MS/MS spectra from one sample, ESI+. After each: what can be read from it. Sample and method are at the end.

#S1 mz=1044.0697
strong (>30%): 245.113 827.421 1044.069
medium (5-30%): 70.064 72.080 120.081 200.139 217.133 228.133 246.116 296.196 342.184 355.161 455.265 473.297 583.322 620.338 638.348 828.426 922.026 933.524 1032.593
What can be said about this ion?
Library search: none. Formula: undetermined. By mass alone: 120.081 C8H10N+, 72.080 C4H10N+. tR 10.9 min.

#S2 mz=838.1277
strong (>30%): 70.064 245.113 583.323
medium (5-30%): 71.068 84.045 [C4H6NO+] 86.096 [C5H12N+] 120.080 181.096 195.114 197.127 199.109 [C7H20O4P+] 213.157 226.121 246.119 342.180 427.268 453.246 455.264 653.361 654.365 827.419 832.529
Which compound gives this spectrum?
Best ion formula, uncertain: C24H39N7O18P3S+. This scan alone may not settle the call. tR 10.9 min.

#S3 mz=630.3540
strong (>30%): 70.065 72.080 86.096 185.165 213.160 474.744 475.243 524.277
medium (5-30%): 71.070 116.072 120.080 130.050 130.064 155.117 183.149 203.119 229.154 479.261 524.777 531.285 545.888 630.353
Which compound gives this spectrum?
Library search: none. Formula: undetermined. By mass alone: 130.050 C5H8NO3+, 86.096 C5H12N+, 72.080 C4H10N+, 70.065 C4H8N+. Commonly read as 86.096 (leucine or isoleucine immonium), 70.065 (proline immonium), though other structures fit. tR 10.8 min.

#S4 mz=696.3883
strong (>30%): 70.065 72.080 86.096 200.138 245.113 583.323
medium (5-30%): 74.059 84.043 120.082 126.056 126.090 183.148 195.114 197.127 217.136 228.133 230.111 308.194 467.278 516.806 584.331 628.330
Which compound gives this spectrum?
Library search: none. Formula: undetermined. By mass alone: 70.065 C4H8N+. Commonly read as 70.065 (proline immonium), though other structures fit. tR 10.8 min.

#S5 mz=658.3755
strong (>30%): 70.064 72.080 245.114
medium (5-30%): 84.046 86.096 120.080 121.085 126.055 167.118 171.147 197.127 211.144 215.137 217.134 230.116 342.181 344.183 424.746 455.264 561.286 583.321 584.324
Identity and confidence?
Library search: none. Formula: undetermined. By mass alone: 120.080 C8H10N+, 72.080 C4H10N+. Commonly read as 120.080 (phenylalanine immonium), though other structures fit. tR 10.9 min.

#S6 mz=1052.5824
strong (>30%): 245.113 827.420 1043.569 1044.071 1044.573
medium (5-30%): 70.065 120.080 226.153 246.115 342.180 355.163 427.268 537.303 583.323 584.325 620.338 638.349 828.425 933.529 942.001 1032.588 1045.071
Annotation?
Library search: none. Formula: undetermined. By mass alone: 120.080 C8H10N+, 70.065 C4H8N+. tR 10.9 min.

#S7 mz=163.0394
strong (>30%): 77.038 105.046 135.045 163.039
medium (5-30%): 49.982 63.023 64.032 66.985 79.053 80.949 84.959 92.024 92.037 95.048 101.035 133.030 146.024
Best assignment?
Best ion formula, uncertain: C9H7O3+. tR 10.9 min.

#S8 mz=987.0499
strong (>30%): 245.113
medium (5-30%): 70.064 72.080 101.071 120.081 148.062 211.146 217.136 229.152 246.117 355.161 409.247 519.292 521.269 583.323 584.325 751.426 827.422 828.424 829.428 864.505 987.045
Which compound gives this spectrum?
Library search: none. Formula: undetermined. By mass alone: 120.081 C8H10N+, 101.071 C4H9N2O+. tR 10.9 min.

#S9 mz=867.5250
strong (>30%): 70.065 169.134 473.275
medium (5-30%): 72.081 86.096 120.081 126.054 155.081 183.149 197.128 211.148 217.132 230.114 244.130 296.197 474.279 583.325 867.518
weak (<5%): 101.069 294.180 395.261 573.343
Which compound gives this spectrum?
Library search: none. Formula: undetermined. By mass alone: 169.134 C9H17N2O+, 120.081 C8H10N+, 86.096 C5H12N+, 72.081 C4H10N+, 70.065 C4H8N+. Commonly read as 120.081 (phenylalanine immonium), 70.065 (proline immonium), though other structures fit. tR 10.8 min.

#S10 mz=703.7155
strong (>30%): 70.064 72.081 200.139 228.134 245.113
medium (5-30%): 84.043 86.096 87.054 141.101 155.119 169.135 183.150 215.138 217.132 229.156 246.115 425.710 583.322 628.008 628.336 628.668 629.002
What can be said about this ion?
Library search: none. Formula: undetermined. By mass alone: 155.119 C8H15N2O+, 86.096 C5H12N+, 72.081 C4H10N+. Commonly read as 86.096 (leucine or isoleucine immonium), though other structures fit. tR 10.9 min.

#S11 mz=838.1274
strong (>30%): 70.065 [C4H8N+] 245.113
medium (5-30%): 72.080 [C4H10N+] 86.096 [C5H12N+] 169.133 173.130 195.113 [C10H15N2O2+] 217.135 226.119 [C10H16N3O3+] 244.131 246.116 340.160 342.184 455.262 583.327 638.346 653.361 654.356 827.422 828.423 829.969 838.124 [C24H39N7O18P3S+ (precursor)]
Which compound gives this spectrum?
Best ion formula, uncertain: C24H39N7O18P3S+. This scan alone may not settle the call. tR 10.9 min.

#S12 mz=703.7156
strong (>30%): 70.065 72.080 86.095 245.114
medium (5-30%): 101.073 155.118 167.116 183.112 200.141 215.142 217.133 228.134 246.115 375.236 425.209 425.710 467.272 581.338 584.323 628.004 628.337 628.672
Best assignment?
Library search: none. Formula: undetermined. By mass alone: 155.118 C8H15N2O+, 70.065 C4H8N+. Commonly read as 70.065 (proline immonium), though other structures fit. tR 10.9 min.

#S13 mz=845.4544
strong (>30%): 70.064 245.114 340.160 [C13H26NO9+]
medium (5-30%): 86.096 [C5H12N+] 101.071 [C4H9N2O+] 110.072 [C5H8N3+] 136.074 173.127 195.115 197.126 211.143 217.135 226.119 [C10H16N3O3+] 229.153 244.128 [C8H16N6O3+•] 246.116 341.164 342.181 [C19H24N3O3+] 638.347 653.356 772.421 827.422 [C44H57N7O9+•]
Identity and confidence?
Best ion formula, uncertain: C44H61N8O9+. tR 10.9 min.

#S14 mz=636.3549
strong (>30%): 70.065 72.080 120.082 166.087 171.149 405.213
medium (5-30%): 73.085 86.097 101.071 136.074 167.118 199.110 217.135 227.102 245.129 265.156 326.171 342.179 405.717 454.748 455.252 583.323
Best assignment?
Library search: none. Formula: undetermined. By mass alone: 166.087 C9H12NO2+, 120.082 C8H10N+, 101.071 C4H9N2O+, 86.097 C5H12N+, 72.080 C4H10N+, 70.065 C4H8N+. Commonly read as 120.082 (phenylalanine immonium), 86.097 (leucine or isoleucine immonium), 70.065 (proline immonium), though other structures fit. tR 10.8 min.

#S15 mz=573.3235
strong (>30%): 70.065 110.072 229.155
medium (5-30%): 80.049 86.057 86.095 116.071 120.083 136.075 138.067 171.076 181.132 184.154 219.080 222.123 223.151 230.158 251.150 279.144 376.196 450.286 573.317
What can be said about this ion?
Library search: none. Ranked ion formulas (unconfirmed): C25H45N6O9+, score 0.12. By mass alone: 171.076 C7H11N2O3+, 116.071 C5H10NO2+, 80.049 C5H6N+, 70.065 C4H8N+. Commonly read as 70.065 (proline immonium), though other structures fit. tR 10.8 min.

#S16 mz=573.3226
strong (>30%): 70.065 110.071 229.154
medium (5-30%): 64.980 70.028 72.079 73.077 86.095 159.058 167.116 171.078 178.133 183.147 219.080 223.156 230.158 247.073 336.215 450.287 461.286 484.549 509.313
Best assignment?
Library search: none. Formula: undetermined. By mass alone: 110.071 C5H8N3+, 73.077 C3H9N2+, 70.065 C4H8N+. Commonly read as 110.071 (histidine immonium), 70.065 (proline immonium), though other structures fit. tR 10.8 min.

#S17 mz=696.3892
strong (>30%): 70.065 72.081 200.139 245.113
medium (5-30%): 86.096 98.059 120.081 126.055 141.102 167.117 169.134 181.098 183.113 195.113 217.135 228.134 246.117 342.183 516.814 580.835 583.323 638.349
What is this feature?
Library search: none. Formula: undetermined. By mass alone: 169.134 C9H17N2O+, 126.055 C6H8NO2+, 120.081 C8H10N+, 86.096 C5H12N+, 72.081 C4H10N+, 70.065 C4H8N+. Commonly read as 120.081 (phenylalanine immonium), 86.096 (leucine or isoleucine immonium), 70.065 (proline immonium), though other structures fit. tR 10.9 min.

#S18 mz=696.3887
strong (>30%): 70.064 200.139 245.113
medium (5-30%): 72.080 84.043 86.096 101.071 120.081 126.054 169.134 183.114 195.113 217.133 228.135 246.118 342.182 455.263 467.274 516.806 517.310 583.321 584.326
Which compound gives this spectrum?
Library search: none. Formula: undetermined. By mass alone: 169.134 C9H17N2O+, 120.081 C8H10N+, 101.071 C4H9N2O+, 72.080 C4H10N+. tR 10.9 min.

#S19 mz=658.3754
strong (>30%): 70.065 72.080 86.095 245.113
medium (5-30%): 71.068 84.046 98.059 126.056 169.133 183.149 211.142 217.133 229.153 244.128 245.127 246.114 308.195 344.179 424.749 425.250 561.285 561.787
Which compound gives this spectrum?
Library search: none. Formula: undetermined. By mass alone: 72.080 C4H10N+, 70.065 C4H8N+. Commonly read as 70.065 (proline immonium), though other structures fit. tR 10.9 min.

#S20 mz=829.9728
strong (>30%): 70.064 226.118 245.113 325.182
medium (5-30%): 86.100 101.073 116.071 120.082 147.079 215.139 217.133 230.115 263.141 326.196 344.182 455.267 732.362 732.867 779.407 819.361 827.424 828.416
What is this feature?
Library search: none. Formula: undetermined. By mass alone: 116.071 C5H10NO2+. tR 10.9 min.

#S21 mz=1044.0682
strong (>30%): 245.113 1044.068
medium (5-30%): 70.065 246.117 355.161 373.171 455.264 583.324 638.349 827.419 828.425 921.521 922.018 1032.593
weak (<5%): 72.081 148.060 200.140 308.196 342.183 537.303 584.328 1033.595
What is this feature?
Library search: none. Formula: undetermined. By mass alone: 72.081 C4H10N+, 70.065 C4H8N+. tR 10.9 min.

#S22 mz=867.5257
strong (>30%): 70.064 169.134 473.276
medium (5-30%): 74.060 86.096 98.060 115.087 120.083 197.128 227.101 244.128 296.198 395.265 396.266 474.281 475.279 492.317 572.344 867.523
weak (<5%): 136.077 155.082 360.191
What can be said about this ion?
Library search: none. Formula: undetermined. By mass alone: 169.134 C9H17N2O+, 115.087 C5H11N2O+, 74.060 C3H8NO+. tR 10.8 min.

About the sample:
Organism or sample type: Pseudomonas aeruginosa
Acquired on: timsTOF Pro
Sample: medium: LB medium; material: bacterial cell pellet; strain: isolate ZG302383; method: reversed-phase C18 LC-MS, ESI positive, timsTOF Pro; time: grown to OD600 about 2; extract: methanol
Project: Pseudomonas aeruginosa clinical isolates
Tags: Pseudomonas aeruginosa
